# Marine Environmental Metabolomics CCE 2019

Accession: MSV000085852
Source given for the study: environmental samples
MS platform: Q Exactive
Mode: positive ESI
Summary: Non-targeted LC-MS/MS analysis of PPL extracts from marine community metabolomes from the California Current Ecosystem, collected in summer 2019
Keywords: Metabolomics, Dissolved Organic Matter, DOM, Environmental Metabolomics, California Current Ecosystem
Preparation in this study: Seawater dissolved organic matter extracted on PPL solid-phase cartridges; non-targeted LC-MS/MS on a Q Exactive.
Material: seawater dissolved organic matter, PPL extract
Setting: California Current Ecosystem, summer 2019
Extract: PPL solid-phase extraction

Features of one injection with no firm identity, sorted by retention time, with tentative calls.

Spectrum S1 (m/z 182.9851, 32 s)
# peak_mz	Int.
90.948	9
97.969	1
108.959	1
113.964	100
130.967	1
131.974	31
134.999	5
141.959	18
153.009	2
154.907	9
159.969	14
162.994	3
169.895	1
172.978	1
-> Reads as inorganic or metal-containing ion. Confidence 0.80.

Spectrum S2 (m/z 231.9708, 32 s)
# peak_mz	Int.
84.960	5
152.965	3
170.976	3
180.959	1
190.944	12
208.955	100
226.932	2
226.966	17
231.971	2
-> Reads as inorganic or metal-containing ion. Confidence 0.80.

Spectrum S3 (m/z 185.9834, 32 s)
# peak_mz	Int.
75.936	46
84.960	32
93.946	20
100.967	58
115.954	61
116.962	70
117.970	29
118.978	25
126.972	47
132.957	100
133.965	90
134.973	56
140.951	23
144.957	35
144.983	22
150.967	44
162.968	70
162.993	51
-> Reads as inorganic or metal-containing ion. Confidence 0.80.

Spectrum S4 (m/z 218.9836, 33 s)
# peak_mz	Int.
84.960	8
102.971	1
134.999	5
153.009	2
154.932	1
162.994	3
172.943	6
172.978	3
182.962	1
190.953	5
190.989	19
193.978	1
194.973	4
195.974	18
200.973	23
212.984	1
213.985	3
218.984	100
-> Reads as inorganic or metal-containing ion. Confidence 0.80.

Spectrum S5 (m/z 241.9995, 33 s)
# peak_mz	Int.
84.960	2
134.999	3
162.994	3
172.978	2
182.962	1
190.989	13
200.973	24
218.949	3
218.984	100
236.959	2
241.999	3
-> Reads as inorganic or metal-containing ion. Confidence 0.80.

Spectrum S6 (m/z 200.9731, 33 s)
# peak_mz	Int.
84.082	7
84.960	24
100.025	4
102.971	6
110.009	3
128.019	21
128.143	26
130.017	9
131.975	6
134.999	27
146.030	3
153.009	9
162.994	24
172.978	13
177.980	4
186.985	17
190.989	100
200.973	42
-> Reads as calcium adduct ion (CaC8H3NO3+). This scan alone may not settle the call. Confidence 0.91.

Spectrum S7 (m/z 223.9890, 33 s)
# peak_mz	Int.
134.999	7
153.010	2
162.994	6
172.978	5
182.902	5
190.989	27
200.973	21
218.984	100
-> Reads as metal adduct ion. Confidence 0.58.

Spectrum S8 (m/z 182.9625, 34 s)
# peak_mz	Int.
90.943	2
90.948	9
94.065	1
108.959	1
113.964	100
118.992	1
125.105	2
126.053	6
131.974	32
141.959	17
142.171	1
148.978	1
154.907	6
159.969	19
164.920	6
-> Reads as inorganic or metal-containing ion. Confidence 0.80.

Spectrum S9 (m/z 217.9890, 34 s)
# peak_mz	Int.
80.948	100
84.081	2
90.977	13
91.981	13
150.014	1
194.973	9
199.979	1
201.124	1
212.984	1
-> Reads as inorganic or metal-containing ion. Confidence 0.80.

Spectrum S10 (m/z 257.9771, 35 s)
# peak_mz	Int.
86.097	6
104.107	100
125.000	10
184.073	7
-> Reads as inorganic or metal-containing ion. This scan alone may not settle the call. Confidence 0.78.

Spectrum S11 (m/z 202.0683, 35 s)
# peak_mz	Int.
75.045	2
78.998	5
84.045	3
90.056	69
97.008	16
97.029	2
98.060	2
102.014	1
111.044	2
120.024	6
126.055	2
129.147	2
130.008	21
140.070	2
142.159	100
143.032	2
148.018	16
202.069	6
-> The ion is C6H13NNaO5+. This scan alone may not settle the call.

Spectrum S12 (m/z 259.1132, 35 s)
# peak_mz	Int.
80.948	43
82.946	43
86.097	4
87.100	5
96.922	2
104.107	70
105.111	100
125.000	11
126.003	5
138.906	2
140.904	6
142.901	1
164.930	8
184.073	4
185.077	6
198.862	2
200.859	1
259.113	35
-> Ion formula probably C8H21NO6P+. The selected precursor is its M+1 isotope peak.

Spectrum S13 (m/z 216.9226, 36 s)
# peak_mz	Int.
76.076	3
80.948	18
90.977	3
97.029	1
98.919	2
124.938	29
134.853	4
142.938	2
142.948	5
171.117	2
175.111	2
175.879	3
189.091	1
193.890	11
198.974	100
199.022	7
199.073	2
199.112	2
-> Reads as inorganic or metal-containing ion. This scan alone may not settle the call. Confidence 0.78.

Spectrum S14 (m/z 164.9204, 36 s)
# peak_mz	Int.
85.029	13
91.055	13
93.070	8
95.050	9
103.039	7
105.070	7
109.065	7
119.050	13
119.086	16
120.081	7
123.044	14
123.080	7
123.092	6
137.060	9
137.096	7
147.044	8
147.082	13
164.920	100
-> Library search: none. No confident formula.

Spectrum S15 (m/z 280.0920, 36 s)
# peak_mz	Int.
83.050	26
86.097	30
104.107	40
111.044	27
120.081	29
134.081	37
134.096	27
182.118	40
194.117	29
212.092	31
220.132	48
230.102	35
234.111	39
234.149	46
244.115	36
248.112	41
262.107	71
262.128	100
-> The ion is C8H20NNaO6P+. This scan alone may not settle the call.
